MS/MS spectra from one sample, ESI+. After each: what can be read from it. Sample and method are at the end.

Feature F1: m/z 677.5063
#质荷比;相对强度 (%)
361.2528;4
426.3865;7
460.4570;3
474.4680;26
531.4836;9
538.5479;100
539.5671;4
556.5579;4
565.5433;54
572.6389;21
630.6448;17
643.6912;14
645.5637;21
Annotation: Likely inorganic or metal-containing ion. Confidence 0.65. RT 673 s.

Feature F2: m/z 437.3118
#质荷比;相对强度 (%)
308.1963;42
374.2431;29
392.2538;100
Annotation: Ion formula probably C23H41N4O4+. Confidence 0.54. RT 674 s.
Annotated peaks: 308.1963 = C16H26N3O3+ (loss of C7H15NO); 374.2431 = C21H32N3O3+ (loss of C2H9NO); 392.2538 = C21H34N3O4+ (loss of C2H7N)

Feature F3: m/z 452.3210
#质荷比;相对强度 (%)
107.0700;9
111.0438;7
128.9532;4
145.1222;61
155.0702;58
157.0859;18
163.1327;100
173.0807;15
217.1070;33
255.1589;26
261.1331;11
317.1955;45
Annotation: Likely Bis[2-(2-butoxyethoxy)ethyl] hexandioate, CCCCOCCOCCOC(=O)CCCCC(=O)OCCOCCOCCCC (C22H42O8, [M+NH4]+). Confidence 0.72. RT 678 s.
Ranked candidates for C22H42O8 [M+NH4]+: Bis[2-(2-butoxyethoxy)ethyl] hexandioate, CCCCOCCOCCOC(=O)CCCCC(=O)OCCOCCOCCCC: 0.72; bis[2-[2-(2-methylpropoxy)ethoxy]ethyl] hexanedioate, CC(C)COCCOCCOC(=O)CCCCC(=O)OCCOCCOCC(C)C: 0.07; bis[2-(2-butoxyethoxy)ethyl] 3-methylpentanedioate, CCCCOCCOCCOC(=O)CC(C)CC(=O)OCCOCCOCCCC: 0.03; other: 0.18
Annotated peaks: 107.0700 = C4H11O3+; 111.0438 = C6H7O2+; 145.1222 = C8H17O2+ (*CCOCCOCCCC); 155.0702 = C8H11O3+; 157.0859 = C8H13O3+; 163.1327 = C8H19O3+ (*OCCOCCOCCCC); 173.0807 = C8H13O4+; 217.1070 = C10H17O5+

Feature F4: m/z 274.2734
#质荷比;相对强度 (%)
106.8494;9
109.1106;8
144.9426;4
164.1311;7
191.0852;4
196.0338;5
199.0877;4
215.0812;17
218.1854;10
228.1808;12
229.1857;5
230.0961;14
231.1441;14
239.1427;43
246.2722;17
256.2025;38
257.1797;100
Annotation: Ion formula probably C16H36NO2+. Much of the strong signal is not assigned to this ion. RT 682 s.

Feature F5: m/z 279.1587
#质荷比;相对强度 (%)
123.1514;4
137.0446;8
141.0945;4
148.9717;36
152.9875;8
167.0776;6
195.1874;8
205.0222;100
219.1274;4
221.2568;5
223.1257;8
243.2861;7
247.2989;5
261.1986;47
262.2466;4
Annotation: Ion formula C16H23O4+; adduct and structure open. This scan alone may not settle the call. Much of the strong signal is not assigned to this ion. RT 688 s.

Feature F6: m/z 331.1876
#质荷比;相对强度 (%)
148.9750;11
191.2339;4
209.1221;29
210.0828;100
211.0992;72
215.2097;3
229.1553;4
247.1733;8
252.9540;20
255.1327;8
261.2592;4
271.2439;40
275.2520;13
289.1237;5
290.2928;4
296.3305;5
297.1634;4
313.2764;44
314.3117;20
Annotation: Ion formula probably C18H28NaO4+. This scan alone may not settle the call. Much of the strong signal is not assigned to this ion. RT 691 s.

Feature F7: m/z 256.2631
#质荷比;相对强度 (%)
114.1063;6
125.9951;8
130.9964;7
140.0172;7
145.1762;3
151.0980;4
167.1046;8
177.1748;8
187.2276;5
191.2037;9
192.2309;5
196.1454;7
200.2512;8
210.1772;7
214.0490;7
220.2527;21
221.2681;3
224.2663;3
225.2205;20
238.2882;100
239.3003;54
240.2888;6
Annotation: Ion formula probably C16H34NO+. Much of the strong signal is not assigned to this ion. RT 693 s.

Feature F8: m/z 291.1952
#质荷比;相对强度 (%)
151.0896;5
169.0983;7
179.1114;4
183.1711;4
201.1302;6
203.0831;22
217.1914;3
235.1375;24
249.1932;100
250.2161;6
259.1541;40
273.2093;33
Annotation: Ion formula C18H27O3+; adduct and structure open. This scan alone may not settle the call. Much of the strong signal is not assigned to this ion. RT 697 s.

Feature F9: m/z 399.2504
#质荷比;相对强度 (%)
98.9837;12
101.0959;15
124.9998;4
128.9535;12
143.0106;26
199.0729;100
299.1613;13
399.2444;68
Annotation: Likely Tri(butoxyethyl)phosphate, CCCCOCCOP(=O)(OCCOCCCC)OCCOCCCC (C18H39O7P, [M+H]+). Class: Organic phosphoric acids and derivatives. Confidence 0.89. RT 699 s.
Ranked candidates for C18H39O7P [M+H]+: Tri(butoxyethyl)phosphate, CCCCOCCOP(=O)(OCCOCCCC)OCCOCCCC: 0.89; other: 0.11
Annotated peaks: 98.9837 = H4O4P+; 101.0959 = C6H13O+ (*CCOCCCC); 124.9998 = C2H6O4P+; 143.0106 = C2H8O5P+; 199.0729 = C6H16O5P+; 299.1613 = C12H28O6P+ (*OP(=O)(OCCOCCCC)OCCOCCCC)

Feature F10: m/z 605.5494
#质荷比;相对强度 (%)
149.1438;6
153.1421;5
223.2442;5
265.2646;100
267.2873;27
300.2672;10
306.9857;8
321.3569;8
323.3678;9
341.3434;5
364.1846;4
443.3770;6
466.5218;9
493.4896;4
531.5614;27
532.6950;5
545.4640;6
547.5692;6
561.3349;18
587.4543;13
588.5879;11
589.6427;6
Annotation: Ion formula C39H73O4+; adduct and structure open. This scan alone may not settle the call. Much of the strong signal is not assigned to this ion. RT 702 s.

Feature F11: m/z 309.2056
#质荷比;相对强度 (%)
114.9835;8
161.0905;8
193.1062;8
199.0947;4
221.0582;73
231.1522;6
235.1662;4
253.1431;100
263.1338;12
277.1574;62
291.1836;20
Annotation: Ion formula C18H29O4+; adduct and structure open. This scan alone may not settle the call. Much of the strong signal is not assigned to this ion. RT 705 s.

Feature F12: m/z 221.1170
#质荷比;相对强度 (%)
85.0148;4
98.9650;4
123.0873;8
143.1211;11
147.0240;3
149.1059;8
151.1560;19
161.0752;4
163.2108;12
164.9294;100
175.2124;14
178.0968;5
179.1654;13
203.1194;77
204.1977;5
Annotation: Ion formula C13H17O3+; adduct and structure open. This scan alone may not settle the call. Much of the strong signal is not assigned to this ion. RT 706 s.

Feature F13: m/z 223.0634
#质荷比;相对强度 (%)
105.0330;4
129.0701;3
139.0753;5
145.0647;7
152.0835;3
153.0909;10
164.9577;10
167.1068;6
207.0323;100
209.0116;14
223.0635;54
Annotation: Likely siloxane background ion. Confidence 0.95. RT 709 s.

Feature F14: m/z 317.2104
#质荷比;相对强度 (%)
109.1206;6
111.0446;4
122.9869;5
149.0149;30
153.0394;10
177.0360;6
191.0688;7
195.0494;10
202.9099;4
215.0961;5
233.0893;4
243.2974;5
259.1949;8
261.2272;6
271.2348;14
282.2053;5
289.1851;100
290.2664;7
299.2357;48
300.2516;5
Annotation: Ion formula probably C20H29O3+. This scan alone may not settle the call. Much of the strong signal is not assigned to this ion. RT 717 s.

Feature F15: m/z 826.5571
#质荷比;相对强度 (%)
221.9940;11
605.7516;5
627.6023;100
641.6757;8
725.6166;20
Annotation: Ion formula probably C43H82NNaO10P+. This ion alone may not settle the call. Confidence 0.75. RT 718 s.
Annotated peaks: 221.9940 = C9H5NO4P+; 627.6023 = C41H80NaO2+ (loss of C2H2NO8P)

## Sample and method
Organism: Homo sapiens
Mass spectrometer: LTQ Orbitrap Velos
Preparation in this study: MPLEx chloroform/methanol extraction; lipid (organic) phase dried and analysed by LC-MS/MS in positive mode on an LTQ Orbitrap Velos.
Method: lipidomics, positive mode
Treatment: mock infection
Time: 0 hours
Material: Calu-3 2B4 cells
Project: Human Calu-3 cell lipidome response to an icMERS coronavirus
